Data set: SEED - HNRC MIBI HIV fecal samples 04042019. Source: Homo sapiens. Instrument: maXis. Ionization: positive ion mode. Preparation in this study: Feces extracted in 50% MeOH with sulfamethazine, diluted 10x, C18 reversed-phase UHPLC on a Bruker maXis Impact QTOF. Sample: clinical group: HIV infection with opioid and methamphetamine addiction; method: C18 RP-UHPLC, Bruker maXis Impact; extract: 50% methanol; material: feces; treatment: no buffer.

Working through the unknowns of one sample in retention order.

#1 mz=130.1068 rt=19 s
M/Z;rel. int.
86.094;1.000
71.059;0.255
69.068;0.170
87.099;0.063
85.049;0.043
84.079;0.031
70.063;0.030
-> Best ion formula, uncertain: C4H12N5+. A better scan would help confirm this. Some main peaks are unassigned, so the spectrum may be mixed.

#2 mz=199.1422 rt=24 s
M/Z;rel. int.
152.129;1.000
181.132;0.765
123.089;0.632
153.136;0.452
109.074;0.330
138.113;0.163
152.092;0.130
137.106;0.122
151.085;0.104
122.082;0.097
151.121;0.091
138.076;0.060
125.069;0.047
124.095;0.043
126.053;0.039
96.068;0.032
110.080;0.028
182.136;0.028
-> Ion C10H19N2O2+, likely [M+H]+ of C10H18N2O2; structure open. Estimated probability 0.82.
Peak assignments: 181.132: C10H17N2O+ (H2O lost); 153.136: C9H17N2+ (CH2O2 lost); 151.121: C9H15N2+ (CH4O2 lost); 151.085: C8H11N2O+ (C2H8O lost); 137.106: C8H13N2+ (C2H6O2 lost); 125.069: C6H9N2O+ (C4H10O lost); 123.089: C7H11N2+ (C3H8O2 lost); 109.074: C6H9N2+ (C4H10O2 lost)

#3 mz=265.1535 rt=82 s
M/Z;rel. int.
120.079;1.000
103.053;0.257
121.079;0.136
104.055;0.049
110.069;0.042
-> [M+H]+ of C14H20N2O3; a weak lead is Phenylalanylvaline, CC(C)C(NC(=O)C(N)Cc1ccccc1)C(=O)O or something close to it. Class: Carboxylic acids and derivatives. Estimated probability 0.67.
Candidates for C14H20N2O3 [M+H]+, with the chance of each: Phenylalanylvaline, CC(C)C(NC(=O)C(N)Cc1ccccc1)C(=O)O (0.67); something else (0.33)
Peak assignments: 120.079: C8H10N+; 103.053: C8H7+

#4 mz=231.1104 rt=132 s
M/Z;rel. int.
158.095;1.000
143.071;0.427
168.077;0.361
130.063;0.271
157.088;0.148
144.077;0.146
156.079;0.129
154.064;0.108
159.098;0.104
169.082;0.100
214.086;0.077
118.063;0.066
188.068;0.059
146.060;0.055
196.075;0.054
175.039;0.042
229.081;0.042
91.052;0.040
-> [M+H]+ of C13H14N2O2, probably Tetrahydroharman-3-carboxylic acid, CC1NC(C(=O)O)Cc2c1[nH]c1ccccc21. Class: Harmala alkaloids. Estimated probability 0.73.
Candidates for C13H14N2O2 [M+H]+, with the chance of each: Tetrahydroharman-3-carboxylic acid, CC1NC(C(=O)O)Cc2c1[nH]c1ccccc21 (0.73); CC1c2c([nH]c3ccccc23)CNC1C(=O)O (0.04); something else (0.23)
Peak assignments: 214.086: C13H12NO2+ (NH3 lost); 196.075: C13H10NO+ (H2O + NH3 lost); 188.068: C11H10NO2+ (C2H5N lost); 168.077: C12H10N+ (CH5NO2 lost); 158.095: C11H12N+ (C2H3NO2 lost); 156.079: C11H10N+ (C2H5NO2 lost); 154.064: C11H8N+ (C2H7NO2 lost); 146.060: C9H8NO+ (C4H7NO lost); 130.063: C9H8N+ indolylmethyl (quinolinium); 118.063: C8H8N+; 91.052: C7H7+

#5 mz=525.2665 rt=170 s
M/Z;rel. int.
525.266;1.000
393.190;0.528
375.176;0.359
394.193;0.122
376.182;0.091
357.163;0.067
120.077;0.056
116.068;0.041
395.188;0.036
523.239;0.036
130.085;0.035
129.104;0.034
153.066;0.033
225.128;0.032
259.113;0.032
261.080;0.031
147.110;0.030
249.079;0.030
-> Best ion formula, uncertain: C25H42NaO10+.

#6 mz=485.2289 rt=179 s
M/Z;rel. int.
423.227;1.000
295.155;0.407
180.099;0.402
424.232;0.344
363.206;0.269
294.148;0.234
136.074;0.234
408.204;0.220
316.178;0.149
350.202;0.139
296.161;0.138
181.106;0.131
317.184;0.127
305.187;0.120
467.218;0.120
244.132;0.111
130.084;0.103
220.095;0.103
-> Mass differences fit H2O to 467.218. Candidate ion formulas, none certain: C26H33N2O7+ (100% of fragment height). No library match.

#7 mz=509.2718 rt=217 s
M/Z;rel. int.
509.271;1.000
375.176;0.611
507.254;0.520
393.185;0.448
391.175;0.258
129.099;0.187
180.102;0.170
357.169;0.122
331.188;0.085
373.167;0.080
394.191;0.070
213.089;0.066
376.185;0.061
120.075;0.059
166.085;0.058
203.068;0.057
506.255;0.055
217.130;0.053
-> Formula: undetermined. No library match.

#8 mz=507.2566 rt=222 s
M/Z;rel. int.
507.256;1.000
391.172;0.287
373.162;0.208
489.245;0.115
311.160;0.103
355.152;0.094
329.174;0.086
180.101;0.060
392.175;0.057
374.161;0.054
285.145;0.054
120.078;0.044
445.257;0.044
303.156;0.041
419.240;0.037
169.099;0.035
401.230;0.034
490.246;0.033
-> Ion C25H40NaO9+, likely [M+Na]+ of C25H40O9; structure open. Estimated probability 0.74.
Peak assignments: 507.256: C25H40NaO9+ precursor; 489.245: C25H38NaO8+ (H2O lost); 445.257: C24H38NaO6+ (CH2O3 lost); 391.172: C19H28NaO7+; 373.162: C19H26NaO6+; 329.174: C13H29O9+; 311.160: C18H24NaO3+; 285.145: C16H22NaO3+

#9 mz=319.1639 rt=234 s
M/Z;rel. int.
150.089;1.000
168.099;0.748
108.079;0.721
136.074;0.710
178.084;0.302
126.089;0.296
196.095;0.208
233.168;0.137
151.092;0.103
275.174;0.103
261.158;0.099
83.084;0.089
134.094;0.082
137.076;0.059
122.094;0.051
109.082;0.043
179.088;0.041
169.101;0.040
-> Best ion formula, uncertain: C17H23N2O4+. Estimated probability 0.72.
Peak assignments: 275.174: C16H23N2O2+ (CO2 lost); 261.158: C15H21N2O2+ (C2H2O2 lost); 196.095: C10H14NO3+; 178.084: C10H12NO2+; 168.099: C9H14NO2+; 150.089: C9H12NO+; 136.074: C8H10NO+; 134.094: C9H12N+; 126.089: C7H12NO+; 122.094: C8H12N+; 108.079: C7H10N+; 83.084: C6H11+

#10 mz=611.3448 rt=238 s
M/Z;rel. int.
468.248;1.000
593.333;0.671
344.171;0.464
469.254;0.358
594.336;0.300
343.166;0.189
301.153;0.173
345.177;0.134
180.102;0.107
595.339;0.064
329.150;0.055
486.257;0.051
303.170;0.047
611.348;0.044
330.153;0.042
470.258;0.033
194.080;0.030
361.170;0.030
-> Ion C33H47N4O7+, likely [M+H]+ of C33H46N4O7; structure open. Class: Tetrapyrroles and derivatives. A better scan would help confirm this. Estimated probability 0.90.
Peak assignments: 593.333: C33H45N4O6+ (H2O lost); 330.153: C15H24NO7+; 180.102: C10H14NO2+

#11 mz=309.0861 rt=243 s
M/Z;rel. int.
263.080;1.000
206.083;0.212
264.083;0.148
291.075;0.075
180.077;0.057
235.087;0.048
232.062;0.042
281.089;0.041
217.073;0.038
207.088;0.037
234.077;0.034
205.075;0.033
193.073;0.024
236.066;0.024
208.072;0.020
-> [M+H]+ of C17H12N2O4, probably Flazin, O=C(O)c1cc2c([nH]c3ccccc32)c(-c2ccc(CO)o2)n1. Class: Harmala alkaloids. Estimated probability 0.81.
Candidates for C17H12N2O4 [M+H]+, with the chance of each: Flazin, O=C(O)c1cc2c([nH]c3ccccc32)c(-c2ccc(CO)o2)n1 (0.81); something else (0.19)
Peak assignments: 291.075: C17H11N2O3+ (H2O lost); 281.089: C16H13N2O3+ (CO lost); 263.080: C16H11N2O2+ (CH2O2 lost)

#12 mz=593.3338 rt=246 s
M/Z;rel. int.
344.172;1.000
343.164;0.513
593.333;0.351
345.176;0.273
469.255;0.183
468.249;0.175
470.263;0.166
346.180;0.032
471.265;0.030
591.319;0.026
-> Ion C33H45N4O6+, likely [M+H]+ of C33H44N4O6; structure open. A better scan would help confirm this. Estimated probability 0.82.
Candidates for C33H44N4O6 [M+H]+, with the chance of each: CCC1=C(C)C(=O)NC1CC1=NC(=Cc2[nH]c(CC3NC(=O)C(CC)C3C)c(C)c2CCC(=O)O)C(CCC(=O)O)=C1C (in silico) (0.10); CCC=C(C)C(Cc1[nH]c(C=C2N=C(CC3NC(=O)C(C)=C3CC)C(C)=C2CCC(=O)O)c(CCC(=O)O)c1C)NC=O (0.03); something else (0.87)
Peak assignments: 593.333: C33H45N4O6+ precursor; 469.255: C28H37O6+; 344.172: C22H22N3O+

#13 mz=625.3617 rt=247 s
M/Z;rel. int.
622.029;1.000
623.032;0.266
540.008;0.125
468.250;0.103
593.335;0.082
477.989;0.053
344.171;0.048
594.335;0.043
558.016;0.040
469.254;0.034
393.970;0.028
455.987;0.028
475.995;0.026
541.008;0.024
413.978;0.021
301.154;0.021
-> Composition C34H49N4O7+; not identified further. A better scan would help confirm this. Some main peaks are unassigned, so the spectrum may be mixed.

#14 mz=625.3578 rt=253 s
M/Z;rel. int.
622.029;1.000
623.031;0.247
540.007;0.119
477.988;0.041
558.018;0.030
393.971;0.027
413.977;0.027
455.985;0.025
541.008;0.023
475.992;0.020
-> Composition C34H49N4O7+; not identified further. A better scan would help confirm this. Some main peaks are unassigned, so the spectrum may be mixed.

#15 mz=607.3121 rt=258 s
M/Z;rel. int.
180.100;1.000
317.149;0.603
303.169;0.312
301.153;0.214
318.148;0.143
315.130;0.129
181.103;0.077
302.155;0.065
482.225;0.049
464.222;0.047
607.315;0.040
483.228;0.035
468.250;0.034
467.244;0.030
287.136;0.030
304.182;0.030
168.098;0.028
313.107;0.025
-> Ion C33H43N4O7+, likely [M+H]+ of C33H42N4O7; structure open. Class: Tetrapyrroles and derivatives. Estimated probability 0.84.
Peak assignments: 180.100: C10H14NO2+
